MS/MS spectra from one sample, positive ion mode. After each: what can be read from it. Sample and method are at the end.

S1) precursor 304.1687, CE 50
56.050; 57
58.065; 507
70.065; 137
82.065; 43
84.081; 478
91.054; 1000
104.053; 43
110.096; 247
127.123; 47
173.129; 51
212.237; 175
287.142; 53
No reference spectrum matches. Candidate ion formulas, none certain: C13H26N3O3S+ (82% of fragment height); C21H22NO+ (68% of fragment height). The first would be C13H25N3O3S as [M+H]+. If C13H26N3O3S+: fragment formulas: 287.142 C13H23N2O3S+, 173.129 C8H17N2O2+, 127.123 C7H15N2+, 110.096 C7H12N+, 104.053 C4H10NS+, 91.054 C7H7+, 84.081 C5H10N+, 82.065 C5H8N+, 70.065 C4H8N+, 58.065 C3H8N+, 56.050 C3H6N+. The spectrum may be mixed. Retention time: 7.1 min.

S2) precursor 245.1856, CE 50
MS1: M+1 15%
69.070; 90 "C5H9+"
70.065; 541 "C4H8N+"
86.096; 1000 "C5H12N+"
[M+H]+ of C12H24N2O3; a weak lead is H-Leu-Ile-OH, CCC(C)C(NC(=O)C(N)CC(C)C)C(=O)O or something close to it. Likely class: Carboxylic acids and derivatives. Retention time: 7.1 min.

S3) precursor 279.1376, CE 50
70.065; 1000 "C4H8N+"
Tentative composition C11H23N2O4S+. The spectrum may be mixed. Retention time: 7.1 min.

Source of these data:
Sample origin: Escherichia coli
Mass spectrometer: Thermo Orbitrap Exploris 240
Dose: 4x MIC
Material: culture supernatant
Strain: clinical isolate
Time: 2 h
This injection: treatment: 4MIC CZA - 0MIC TGC; sample source: E coli bacteria medium supernatant
Dataset: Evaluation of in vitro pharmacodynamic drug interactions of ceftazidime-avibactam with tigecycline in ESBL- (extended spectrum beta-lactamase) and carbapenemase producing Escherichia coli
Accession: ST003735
